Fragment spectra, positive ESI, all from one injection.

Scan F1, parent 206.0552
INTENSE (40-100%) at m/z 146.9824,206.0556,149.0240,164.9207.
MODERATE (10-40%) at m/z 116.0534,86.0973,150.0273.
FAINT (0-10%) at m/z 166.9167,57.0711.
No formula scored well. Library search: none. Observed at 17.1 min.

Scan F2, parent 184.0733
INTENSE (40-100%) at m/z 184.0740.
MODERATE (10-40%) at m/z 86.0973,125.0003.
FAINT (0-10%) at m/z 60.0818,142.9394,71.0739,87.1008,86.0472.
Low-mass fragments fit 86.0973 C5H12N+. No formula scored well. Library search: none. Observed at 17.0 min.

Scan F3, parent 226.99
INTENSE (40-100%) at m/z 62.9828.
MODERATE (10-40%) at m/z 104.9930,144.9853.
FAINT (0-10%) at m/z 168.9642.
Likely inorganic or metal-containing ion. Estimated probability 0.80. Observed at 17.0 min.

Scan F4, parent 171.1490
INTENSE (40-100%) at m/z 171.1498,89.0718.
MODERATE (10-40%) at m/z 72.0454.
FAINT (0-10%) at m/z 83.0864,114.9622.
Low-mass fragments fit 89.0718 C3H9N2O+, 83.0864 C6H11+, 72.0454 C3H6NO+. No formula scored well. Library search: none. Observed at 17.1 min.

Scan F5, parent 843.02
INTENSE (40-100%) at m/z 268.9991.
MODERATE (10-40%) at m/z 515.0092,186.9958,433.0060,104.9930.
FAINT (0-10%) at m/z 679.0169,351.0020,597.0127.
Likely salt cluster ion: C20H30O20Na11+. Estimated probability 0.83. Observed at 16.9 min.

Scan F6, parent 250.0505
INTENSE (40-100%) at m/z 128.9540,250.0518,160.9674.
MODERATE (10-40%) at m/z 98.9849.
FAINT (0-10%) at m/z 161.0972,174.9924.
Likely inorganic or metal-containing ion. This scan alone may not settle the call. Estimated probability 0.78. Observed at 16.8 min.

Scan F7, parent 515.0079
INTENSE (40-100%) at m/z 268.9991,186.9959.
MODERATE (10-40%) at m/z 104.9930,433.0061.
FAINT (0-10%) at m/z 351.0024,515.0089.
Likely salt cluster ion: C12H18O12Na7+. Estimated probability 0.92. Observed at 17.0 min.

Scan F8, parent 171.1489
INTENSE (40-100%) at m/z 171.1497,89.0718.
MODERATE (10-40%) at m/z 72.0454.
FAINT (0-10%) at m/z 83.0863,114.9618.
Low-mass fragments fit 89.0718 C3H9N2O+, 83.0863 C6H11+, 72.0454 C3H6NO+. No formula scored well. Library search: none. Observed at 16.9 min.

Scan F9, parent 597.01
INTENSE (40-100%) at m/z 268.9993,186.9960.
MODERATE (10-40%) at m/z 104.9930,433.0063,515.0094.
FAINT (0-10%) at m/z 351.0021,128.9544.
Likely salt cluster ion: C14H21O14Na8+. Estimated probability 0.87. Observed at 17.0 min.

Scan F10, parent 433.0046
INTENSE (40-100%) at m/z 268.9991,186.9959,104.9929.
Likely salt cluster ion: C10H15O10Na6+. Estimated probability 0.83. Observed at 17.0 min.

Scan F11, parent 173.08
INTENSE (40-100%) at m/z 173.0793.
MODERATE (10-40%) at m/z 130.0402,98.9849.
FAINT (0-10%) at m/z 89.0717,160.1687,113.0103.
No formula scored well. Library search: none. Observed at 17.1 min.

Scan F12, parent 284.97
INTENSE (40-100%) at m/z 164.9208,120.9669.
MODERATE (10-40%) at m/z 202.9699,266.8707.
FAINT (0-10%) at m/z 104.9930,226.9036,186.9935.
Likely inorganic or metal-containing ion. Estimated probability 0.80. Observed at 17.1 min.

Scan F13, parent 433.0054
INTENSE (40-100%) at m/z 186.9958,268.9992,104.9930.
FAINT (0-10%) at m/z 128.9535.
Likely salt cluster ion: C10H15O10Na6+. Estimated probability 0.83. Observed at 17.2 min.

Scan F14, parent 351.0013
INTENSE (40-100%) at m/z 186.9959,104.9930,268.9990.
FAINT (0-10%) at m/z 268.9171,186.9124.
Likely salt cluster ion: C8H12O8Na5+. Estimated probability 0.88. Observed at 16.9 min.

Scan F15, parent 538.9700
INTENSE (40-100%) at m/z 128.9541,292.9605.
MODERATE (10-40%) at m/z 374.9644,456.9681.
Likely inorganic or metal-containing ion. Estimated probability 0.80. Observed at 17.0 min.

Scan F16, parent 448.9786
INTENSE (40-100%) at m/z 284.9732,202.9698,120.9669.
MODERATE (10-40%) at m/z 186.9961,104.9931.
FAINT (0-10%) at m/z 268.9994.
Likely inorganic or metal-containing ion. Estimated probability 0.80. Observed at 16.9 min.

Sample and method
Organism: Caulobacter_sp
Instrument: Q Exactive
Preparation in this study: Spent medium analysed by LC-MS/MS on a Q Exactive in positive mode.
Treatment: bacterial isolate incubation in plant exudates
Material: spent medium
Strain: URHA0033
Method: Q Exactive, positive mode, LC-MS/MS
Study: Avena isolates exudates uptake
Accession: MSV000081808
